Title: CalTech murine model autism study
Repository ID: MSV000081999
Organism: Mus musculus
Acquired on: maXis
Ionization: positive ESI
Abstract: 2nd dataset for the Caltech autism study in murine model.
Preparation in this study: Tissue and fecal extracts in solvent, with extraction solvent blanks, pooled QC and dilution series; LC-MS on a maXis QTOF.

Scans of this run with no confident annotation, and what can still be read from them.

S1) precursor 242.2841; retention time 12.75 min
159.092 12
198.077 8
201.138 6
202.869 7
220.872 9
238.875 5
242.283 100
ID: Best ion formula, uncertain: C16H36N+. A better scan would help confirm this.

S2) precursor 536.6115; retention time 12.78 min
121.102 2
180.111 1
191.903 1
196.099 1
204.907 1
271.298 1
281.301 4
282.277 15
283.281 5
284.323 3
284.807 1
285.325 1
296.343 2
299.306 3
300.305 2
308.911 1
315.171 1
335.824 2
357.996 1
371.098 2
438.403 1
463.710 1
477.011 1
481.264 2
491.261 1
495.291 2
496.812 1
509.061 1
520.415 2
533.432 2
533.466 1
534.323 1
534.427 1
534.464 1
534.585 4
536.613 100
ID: Best ion formula, uncertain: C37H78N+.

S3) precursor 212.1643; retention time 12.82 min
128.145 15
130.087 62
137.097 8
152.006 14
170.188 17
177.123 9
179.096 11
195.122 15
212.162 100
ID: Ion formula C12H22NO2+; adduct and structure open. A better scan would help confirm this.

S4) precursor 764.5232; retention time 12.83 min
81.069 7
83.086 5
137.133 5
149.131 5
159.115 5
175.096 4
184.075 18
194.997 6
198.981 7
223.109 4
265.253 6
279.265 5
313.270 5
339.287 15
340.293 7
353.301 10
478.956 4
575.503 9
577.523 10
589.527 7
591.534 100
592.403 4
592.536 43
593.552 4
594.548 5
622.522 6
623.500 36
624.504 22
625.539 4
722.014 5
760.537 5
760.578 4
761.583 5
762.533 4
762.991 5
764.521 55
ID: Ion formula C43H75NO8P+; adduct and structure open. Likely class: Glycerophospholipids. A better scan would help confirm this. Estimated probability 0.92.
Peak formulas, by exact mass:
- 764.521 C43H75NO8P+ precursor
- 623.500 C41H67O4+ (loss of C2H8NO4P)
- 591.534 C41H69NO+•
- 339.287 C21H39O3+
- 184.075 C12H10NO+
- 149.131 C11H17+
- 83.086 C6H11+
- 81.069 C6H9+

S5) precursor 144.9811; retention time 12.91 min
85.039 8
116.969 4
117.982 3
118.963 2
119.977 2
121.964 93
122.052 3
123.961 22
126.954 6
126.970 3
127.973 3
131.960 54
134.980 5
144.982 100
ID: Reads as inorganic or metal-containing ion. Estimated probability 0.80.

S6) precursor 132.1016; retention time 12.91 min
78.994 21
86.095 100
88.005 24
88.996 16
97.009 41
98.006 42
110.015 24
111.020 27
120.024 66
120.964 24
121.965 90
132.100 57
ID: Ion formula C6H14NO2+; adduct and structure open. Much of the strong signal is not assigned to this ion.

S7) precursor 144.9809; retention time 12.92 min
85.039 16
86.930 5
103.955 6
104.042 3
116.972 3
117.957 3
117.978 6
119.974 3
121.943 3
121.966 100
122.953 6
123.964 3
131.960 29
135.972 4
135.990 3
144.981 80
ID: Reads as inorganic or metal-containing ion. Estimated probability 0.80.

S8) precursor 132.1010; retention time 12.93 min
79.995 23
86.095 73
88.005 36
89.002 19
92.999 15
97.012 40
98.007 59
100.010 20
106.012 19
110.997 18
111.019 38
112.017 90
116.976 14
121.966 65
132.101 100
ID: Ion formula C6H14NO2+; adduct and structure open. A better scan would help confirm this. Much of the strong signal is not assigned to this ion.
